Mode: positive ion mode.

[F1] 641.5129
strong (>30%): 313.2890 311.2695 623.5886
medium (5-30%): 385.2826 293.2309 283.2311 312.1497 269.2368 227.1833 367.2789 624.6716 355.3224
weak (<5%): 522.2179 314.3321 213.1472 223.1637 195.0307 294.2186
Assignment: The ion is C41H69O5+. This scan alone may not settle the call. Some main peaks are unassigned, so the spectrum may be mixed. Elutes at 57.1 min.

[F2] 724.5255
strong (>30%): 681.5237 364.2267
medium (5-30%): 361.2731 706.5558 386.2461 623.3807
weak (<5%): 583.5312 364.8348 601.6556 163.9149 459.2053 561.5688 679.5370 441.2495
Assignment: Likely the lipid PE O-34:2 (C39H76NO7P, [M+Na]+). This ion alone may not settle the call. Elutes at 57.1 min.
Peaks: m/z 681.5237 C38H75NaO6P+

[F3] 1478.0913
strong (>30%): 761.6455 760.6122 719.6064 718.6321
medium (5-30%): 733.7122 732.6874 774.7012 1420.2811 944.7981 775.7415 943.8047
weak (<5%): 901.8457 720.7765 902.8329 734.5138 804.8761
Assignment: Ion formula probably C82H156N2NaO14P2+. This ion alone may not settle the call. Some main peaks are unassigned, so the spectrum may be mixed. Elutes at 57.1 min.

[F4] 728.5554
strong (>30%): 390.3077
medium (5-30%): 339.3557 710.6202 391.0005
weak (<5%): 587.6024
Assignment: Ion formula probably C41H79NO7P+. This scan alone may not settle the call. Elutes at 57.2 min.

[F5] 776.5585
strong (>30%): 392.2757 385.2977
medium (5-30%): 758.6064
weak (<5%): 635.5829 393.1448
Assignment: Likely the lipid PE O-38:4 (C43H80NO7P, [M+Na]+). This ion alone may not settle the call. Elutes at 57.3 min.
Peaks: m/z 392.2757 C21H39NNaO4+ | m/z 385.2977 C25H39NO2+•

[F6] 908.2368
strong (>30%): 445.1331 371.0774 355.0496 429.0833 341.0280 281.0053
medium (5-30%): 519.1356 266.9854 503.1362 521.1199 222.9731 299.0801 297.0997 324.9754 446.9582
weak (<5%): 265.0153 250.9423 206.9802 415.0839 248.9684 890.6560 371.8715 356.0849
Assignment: Likely siloxane background ion. This scan alone may not settle the call. Elutes at 57.3 min.

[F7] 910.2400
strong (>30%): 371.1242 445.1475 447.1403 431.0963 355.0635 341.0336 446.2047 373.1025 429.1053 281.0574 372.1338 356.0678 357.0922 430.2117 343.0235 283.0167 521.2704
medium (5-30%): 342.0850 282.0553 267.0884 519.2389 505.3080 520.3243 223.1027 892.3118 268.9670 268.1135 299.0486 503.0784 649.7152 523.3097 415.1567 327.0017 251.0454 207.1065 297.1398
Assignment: Likely siloxane background ion. This scan alone may not settle the call. Elutes at 57.3 min.

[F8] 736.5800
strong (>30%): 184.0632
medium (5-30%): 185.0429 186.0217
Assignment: Ion formula probably C40H83NO8P+. This scan alone may not settle the call. Elutes at 57.3 min.

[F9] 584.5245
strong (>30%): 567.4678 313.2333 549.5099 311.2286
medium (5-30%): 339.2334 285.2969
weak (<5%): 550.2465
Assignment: Ion formula probably C35H70NO5+. Some main peaks are unassigned, so the spectrum may be mixed. Elutes at 57.4 min.

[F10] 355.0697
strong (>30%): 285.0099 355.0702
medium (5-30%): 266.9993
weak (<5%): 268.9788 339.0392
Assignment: Likely siloxane background ion. Elutes at 57.4 min.

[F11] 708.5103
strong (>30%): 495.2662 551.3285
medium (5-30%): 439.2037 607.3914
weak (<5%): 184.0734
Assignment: Formula candidates: C44H71NO4P+ (100% of fragment height). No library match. Elutes at 57.5 min.

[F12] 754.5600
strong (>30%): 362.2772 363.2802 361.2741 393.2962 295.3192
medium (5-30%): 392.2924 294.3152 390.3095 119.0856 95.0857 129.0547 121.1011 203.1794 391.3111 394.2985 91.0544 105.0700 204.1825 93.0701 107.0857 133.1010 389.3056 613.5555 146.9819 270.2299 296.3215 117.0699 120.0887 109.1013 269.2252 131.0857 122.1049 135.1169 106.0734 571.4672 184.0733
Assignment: Small ions: 135.1169 C10H15+, 133.1010 C10H13+, 131.0857 C10H11+, 121.1011 C9H13+, 119.0856 C9H11+, 117.0699 C9H9+, 109.1013 C8H13+, 107.0857 C8H11+, 105.0700 C8H9+, 95.0857 C7H11+, 93.0701 C7H9+, 91.0544 C7H7+. Often a marker: 91.0544 (benzyl or tropylium); isomers are possible. Formula: undetermined. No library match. Elutes at 57.5 min.

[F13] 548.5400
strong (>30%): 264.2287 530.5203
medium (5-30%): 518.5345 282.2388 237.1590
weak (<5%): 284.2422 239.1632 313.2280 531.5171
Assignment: The ion is C36H70NO2+. This scan alone may not settle the call. Some main peaks are unassigned, so the spectrum may be mixed. Elutes at 57.6 min.

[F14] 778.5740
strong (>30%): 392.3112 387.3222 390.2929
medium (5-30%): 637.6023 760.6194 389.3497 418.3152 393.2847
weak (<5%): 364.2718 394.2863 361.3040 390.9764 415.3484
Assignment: The ion is C45H81NO7P+. This scan alone may not settle the call. Elutes at 57.7 min.

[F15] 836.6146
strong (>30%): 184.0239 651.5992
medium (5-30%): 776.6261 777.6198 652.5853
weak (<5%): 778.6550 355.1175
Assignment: Likely the lipid PC 38:2 (C46H88NO8P, [M+Na]+). This ion alone may not settle the call. Elutes at 57.8 min.
Peaks: m/z 184.0239 C7H6NO5+

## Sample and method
Organism or sample type: Mus musculus
MS platform: LTQ Orbitrap Velos
Material: lung
Method: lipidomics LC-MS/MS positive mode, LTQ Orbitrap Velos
Time: 7 days
Data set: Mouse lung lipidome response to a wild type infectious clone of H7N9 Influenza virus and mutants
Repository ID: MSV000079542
